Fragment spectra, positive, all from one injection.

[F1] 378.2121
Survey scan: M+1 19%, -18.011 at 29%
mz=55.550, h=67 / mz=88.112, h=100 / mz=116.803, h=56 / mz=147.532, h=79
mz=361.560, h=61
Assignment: Tentative composition C17H32NO8+. A better scan would help confirm this. Much of the strong signal is not assigned to this ion. RT = 18.6 min CE 30.

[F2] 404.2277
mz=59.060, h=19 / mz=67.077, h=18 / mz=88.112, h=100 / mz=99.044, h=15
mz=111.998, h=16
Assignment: Low-mass fragments fit 99.044 C5H7O2+, 88.112 C5H14N+, 59.060 C2H7N2+. The spectrum may be mixed. RT = 18.6 min CE 30.

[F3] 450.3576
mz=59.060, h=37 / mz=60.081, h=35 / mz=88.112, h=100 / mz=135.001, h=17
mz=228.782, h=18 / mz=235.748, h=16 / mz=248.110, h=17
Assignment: Low-mass fragments fit 88.112 C5H14N+, 60.081 C3H10N+, 59.060 C2H7N2+. The spectrum may be mixed. RT = 18.7 min CE 30.

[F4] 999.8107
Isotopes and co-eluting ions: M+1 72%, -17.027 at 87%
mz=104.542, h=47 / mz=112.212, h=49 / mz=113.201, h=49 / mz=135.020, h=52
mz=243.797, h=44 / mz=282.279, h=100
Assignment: Tentative composition C57H112N2O9P+. Another ion of the same compound would help confirm this. Much of the strong signal is not assigned to this ion. RT = 18.6 min CE 30.

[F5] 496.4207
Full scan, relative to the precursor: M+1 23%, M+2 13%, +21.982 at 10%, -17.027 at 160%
mz=85.942, h=28 / mz=88.112, h=36 / mz=89.060, h=100 / mz=98.992, h=33
mz=133.086, h=97 / mz=260.172, h=24 / mz=283.174, h=49, ann=C12H27O7+ / mz=340.805, h=29
mz=469.672, h=23
Assignment: Tentative composition C26H58NO7+. (p = 0.68). RT = 18.6 min CE 30.

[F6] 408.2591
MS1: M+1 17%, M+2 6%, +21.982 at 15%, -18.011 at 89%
mz=88.112, h=74, ann=C5H14N+ / mz=97.064, h=61, ann=C6H9O+ / mz=195.122, h=100, ann=C8H19O5+ / mz=266.877, h=57
mz=268.137, h=53 / mz=268.179, h=57 / mz=349.690, h=65
Assignment: Tentative composition C19H38NO8+. A better scan would help confirm this. (p = 0.87). RT = 18.7 min CE 30.

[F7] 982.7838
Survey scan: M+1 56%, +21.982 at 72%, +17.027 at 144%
mz=121.849, h=6 / mz=265.249, h=9 / mz=282.279, h=100, ann=C18H36NO+ / mz=603.534, h=42, ann=C39H71O4+
Assignment: Ion C57H109NO9P+, likely [M+H]+ of C57H108NO9P; structure open. Class: Glycerophospholipids. (p = 0.72). RT = 18.7 min CE 30.
Structure candidates for C57H108NO9P [M+H]+, most likely first: 0.26 CCCCCCCCC=CCCCCCCCC(=O)OCC(COP(=O)(O)OCCNC(=O)CCCCCCCCCCCCCCC)OC(=O)CCCCCCCC=CCCCCCCCC | 0.03 CCCCCCC=CCCCCCCCCCC(=O)OCC(COP(=O)(O)OCCNC(=O)CCCCCCCCCCCCCCC)OC(=O)CCCCCCCCCC=CCCCCCC | 0.03 CCCCCCC=CCCCCCCCCCC(=O)OCC(COP(=O)(O)OCCNC(=O)CCCCCCCCCCCCCCC)OC(=O)CCCCCCCC=CCCCCCCCC | 0.68 other

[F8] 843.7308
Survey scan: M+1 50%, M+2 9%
mz=184.073, h=100, ann=C5H15NO4P+
Assignment: Likely the lipid SM 44:1;O2 (C49H99N2O6P, [M+H]+). (p = 0.85). RT = 18.7 min CE 30.

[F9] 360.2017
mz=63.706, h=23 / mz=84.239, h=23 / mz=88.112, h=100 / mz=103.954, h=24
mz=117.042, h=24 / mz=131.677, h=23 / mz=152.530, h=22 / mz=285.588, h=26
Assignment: Tentative composition C17H30NO7+. Another ion of the same compound would help confirm this. Much of the strong signal is not assigned to this ion. The spectrum may be mixed. RT = 18.7 min CE 30.

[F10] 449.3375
mz=59.060, h=100, ann=C2H7N2+ / mz=70.233, h=13 / mz=88.112, h=50, ann=C5H14N+ / mz=94.244, h=16
mz=97.701, h=15 / mz=164.225, h=15 / mz=216.948, h=17 / mz=300.449, h=16
Assignment: Tentative composition C26H45N2O4+. A better scan would help confirm this. (p = 0.83) The spectrum may be mixed. RT = 18.7 min CE 30.

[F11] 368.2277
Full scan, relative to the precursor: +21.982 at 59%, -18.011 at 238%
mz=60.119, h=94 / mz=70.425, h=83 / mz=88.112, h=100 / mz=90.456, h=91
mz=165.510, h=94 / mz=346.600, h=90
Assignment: Composition C16H34NO8+; not identified further. Another ion of the same compound would help confirm this. Much of the strong signal is not assigned to this ion. RT = 18.6 min CE 30.

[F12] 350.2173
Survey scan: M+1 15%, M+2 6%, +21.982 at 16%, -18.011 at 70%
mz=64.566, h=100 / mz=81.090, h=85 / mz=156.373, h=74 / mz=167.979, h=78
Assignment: Composition C16H32NO7+; not identified further. A better scan would help confirm this. Much of the strong signal is not assigned to this ion. RT = 18.7 min CE 30.

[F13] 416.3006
mz=59.061, h=21 / mz=78.364, h=19 / mz=88.112, h=100, ann=C5H14N+ / mz=232.395, h=20
mz=307.478, h=17
Assignment: Tentative composition C22H42NO6+. A better scan would help confirm this. (p = 0.83) The spectrum may be mixed. RT = 18.6 min CE 30.

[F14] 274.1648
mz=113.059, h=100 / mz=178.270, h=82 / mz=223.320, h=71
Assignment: Tentative composition C13H24NO5+. A better scan would help confirm this. The spectrum may be mixed. RT = 18.6 min CE 30.

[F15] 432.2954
mz=76.244, h=16 / mz=88.112, h=100, ann=C5H14N+ / mz=102.206, h=16 / mz=168.768, h=15
mz=305.995, h=17 / mz=314.449, h=16 / mz=362.355, h=15
Assignment: Tentative composition C22H42NO7+. (p = 0.54) The spectrum may be mixed. RT = 18.7 min CE 30.

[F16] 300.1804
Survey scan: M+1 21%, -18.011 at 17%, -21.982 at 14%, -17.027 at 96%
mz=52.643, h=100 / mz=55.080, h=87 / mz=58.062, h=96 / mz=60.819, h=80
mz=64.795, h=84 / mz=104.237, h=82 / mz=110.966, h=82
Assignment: Composition C15H26NO5+; not identified further. Another ion of the same compound would help confirm this. Much of the strong signal is not assigned to this ion. RT = 18.7 min CE 30.

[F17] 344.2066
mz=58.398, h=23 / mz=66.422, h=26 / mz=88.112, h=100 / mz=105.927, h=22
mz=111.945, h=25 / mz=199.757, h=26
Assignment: Tentative composition C17H30NO6+. Another ion of the same compound would help confirm this. Much of the strong signal is not assigned to this ion. The spectrum may be mixed. RT = 18.6 min CE 30.

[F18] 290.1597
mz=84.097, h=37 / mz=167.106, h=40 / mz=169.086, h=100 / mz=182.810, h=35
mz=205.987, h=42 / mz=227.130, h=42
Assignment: Composition C13H24NO6+; not identified further. A better scan would help confirm this. The spectrum may be mixed. RT = 18.6 min CE 30.

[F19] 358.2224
mz=85.044, h=17 / mz=88.112, h=100, ann=C5H14N+ / mz=99.080, h=19, ann=C6H11O+ / mz=102.127, h=23, ann=C6H16N+
Assignment: Tentative composition C18H32NO6+. A better scan would help confirm this. (p = 0.76) The spectrum may be mixed. RT = 18.7 min CE 30.

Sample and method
Species: Caenorhabditis elegans
Instrument: Thermo Orbitrap ID-X Tribrid
Study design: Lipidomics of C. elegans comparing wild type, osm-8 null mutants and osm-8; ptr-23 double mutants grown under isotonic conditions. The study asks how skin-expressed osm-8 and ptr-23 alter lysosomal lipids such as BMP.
Medium: NGM plates with OP50, 51 mM NaCl
Method: positive mode lipidomics, C18
Time: day 1 adult
Material: whole worms (day 1 adults)
Genotype: osm-8(dr170) mutant
Data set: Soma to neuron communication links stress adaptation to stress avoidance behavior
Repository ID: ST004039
